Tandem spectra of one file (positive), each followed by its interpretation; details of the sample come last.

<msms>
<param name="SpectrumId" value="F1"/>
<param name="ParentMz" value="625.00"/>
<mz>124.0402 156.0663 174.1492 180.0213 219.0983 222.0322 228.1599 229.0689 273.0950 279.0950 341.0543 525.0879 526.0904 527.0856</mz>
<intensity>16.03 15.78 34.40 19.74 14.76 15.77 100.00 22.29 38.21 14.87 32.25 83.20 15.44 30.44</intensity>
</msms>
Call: Likely inorganic or metal-containing ion. A better scan would help confirm this. It comes off at 156 s.

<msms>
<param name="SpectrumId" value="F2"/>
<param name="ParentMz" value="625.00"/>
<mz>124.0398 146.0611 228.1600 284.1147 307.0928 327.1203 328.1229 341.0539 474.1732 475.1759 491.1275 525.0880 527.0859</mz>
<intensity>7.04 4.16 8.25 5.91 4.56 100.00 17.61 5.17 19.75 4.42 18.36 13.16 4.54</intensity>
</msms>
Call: Likely inorganic or metal-containing ion. A better scan would help confirm this. It comes off at 154 s.

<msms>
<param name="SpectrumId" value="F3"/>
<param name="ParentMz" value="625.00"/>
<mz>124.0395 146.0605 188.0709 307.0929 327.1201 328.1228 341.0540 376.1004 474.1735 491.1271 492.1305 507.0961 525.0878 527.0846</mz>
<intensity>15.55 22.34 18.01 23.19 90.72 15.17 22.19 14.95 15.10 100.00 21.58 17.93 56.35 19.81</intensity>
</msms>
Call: Likely inorganic or metal-containing ion. A better scan would help confirm this. It comes off at 152 s.

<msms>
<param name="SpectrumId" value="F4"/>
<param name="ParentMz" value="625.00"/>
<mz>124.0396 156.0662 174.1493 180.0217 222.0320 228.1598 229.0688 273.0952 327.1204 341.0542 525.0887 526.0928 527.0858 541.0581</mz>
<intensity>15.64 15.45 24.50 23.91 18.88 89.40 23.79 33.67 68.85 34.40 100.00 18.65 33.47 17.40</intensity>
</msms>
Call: Likely inorganic or metal-containing ion. A better scan would help confirm this. It comes off at 155 s.

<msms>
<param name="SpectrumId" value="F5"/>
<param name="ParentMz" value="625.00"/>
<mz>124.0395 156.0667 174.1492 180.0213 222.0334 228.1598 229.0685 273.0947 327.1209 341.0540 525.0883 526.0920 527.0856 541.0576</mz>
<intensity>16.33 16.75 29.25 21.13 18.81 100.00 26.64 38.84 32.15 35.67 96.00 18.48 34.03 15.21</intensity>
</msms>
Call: Likely inorganic or metal-containing ion. A better scan would help confirm this. It comes off at 156 s.

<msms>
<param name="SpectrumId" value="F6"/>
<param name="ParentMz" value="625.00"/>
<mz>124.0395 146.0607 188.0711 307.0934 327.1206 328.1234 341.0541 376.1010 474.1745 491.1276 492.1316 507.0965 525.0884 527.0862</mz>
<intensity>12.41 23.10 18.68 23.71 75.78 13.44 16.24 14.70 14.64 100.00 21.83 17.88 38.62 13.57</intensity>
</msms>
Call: Likely inorganic or metal-containing ion. A better scan would help confirm this. It comes off at 153 s.

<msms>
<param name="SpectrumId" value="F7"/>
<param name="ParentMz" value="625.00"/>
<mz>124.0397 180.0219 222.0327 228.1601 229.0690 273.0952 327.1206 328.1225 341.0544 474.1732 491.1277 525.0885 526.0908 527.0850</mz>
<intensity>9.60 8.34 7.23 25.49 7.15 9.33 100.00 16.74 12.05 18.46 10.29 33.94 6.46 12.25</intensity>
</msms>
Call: Likely inorganic or metal-containing ion. A better scan would help confirm this. It comes off at 155 s.

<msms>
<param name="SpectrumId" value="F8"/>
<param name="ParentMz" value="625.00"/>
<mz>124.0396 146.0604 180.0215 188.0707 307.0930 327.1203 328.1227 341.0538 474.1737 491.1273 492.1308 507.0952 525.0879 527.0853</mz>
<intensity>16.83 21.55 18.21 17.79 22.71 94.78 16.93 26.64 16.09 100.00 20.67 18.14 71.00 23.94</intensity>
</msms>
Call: Likely inorganic or metal-containing ion. A better scan would help confirm this. It comes off at 152 s.

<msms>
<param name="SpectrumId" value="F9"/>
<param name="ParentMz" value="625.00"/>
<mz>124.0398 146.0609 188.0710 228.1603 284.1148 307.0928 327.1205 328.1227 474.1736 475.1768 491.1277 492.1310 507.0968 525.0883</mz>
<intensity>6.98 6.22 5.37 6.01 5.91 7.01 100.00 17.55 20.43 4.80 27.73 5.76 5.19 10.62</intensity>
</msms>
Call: Likely inorganic or metal-containing ion. A better scan would help confirm this. It comes off at 154 s.

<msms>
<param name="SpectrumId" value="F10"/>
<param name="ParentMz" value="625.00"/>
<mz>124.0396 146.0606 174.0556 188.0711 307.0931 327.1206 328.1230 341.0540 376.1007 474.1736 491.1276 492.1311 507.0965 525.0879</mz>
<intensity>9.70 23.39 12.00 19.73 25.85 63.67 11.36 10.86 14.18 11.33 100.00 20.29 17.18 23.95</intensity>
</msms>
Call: Likely inorganic or metal-containing ion. A better scan would help confirm this. It comes off at 153 s.

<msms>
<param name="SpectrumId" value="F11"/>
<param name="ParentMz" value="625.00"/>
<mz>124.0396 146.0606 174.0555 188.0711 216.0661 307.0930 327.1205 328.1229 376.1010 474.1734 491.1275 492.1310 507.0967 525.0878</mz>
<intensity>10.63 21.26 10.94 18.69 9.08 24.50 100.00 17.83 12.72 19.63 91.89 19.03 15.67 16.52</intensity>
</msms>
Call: Likely inorganic or metal-containing ion. A better scan would help confirm this. It comes off at 153 s.

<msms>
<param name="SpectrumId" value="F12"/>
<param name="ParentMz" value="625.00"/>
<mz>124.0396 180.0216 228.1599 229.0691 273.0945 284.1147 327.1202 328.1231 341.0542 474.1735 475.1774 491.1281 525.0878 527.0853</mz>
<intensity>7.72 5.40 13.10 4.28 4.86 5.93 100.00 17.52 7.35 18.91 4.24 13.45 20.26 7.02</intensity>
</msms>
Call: Likely inorganic or metal-containing ion. A better scan would help confirm this. It comes off at 154 s.

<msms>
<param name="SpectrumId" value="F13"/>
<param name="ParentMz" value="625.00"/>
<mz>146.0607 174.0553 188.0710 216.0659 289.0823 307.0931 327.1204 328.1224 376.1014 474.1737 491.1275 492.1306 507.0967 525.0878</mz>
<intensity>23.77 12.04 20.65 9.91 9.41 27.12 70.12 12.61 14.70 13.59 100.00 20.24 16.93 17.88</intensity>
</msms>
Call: Likely inorganic or metal-containing ion. A better scan would help confirm this. It comes off at 153 s.

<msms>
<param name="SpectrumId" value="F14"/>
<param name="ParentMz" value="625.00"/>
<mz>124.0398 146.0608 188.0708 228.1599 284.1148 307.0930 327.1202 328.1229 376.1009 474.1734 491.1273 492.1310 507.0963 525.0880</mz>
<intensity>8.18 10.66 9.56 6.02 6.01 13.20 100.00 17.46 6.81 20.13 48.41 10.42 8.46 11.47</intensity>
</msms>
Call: Likely inorganic or metal-containing ion. A better scan would help confirm this. It comes off at 154 s.

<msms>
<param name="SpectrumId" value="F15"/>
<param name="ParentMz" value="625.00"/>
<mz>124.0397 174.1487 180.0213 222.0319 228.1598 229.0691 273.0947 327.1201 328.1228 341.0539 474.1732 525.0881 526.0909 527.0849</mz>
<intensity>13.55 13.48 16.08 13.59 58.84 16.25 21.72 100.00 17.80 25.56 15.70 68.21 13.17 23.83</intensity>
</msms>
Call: Likely inorganic or metal-containing ion. A better scan would help confirm this. It comes off at 155 s.

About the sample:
Source given for the study: cover crops
Preparation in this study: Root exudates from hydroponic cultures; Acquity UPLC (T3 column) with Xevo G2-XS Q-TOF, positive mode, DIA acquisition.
Setting: hydroponic
Method: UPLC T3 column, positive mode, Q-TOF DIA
Material: root exudate
Dataset: CoverCrop RootExudates LCMS/MS DIA
Accession: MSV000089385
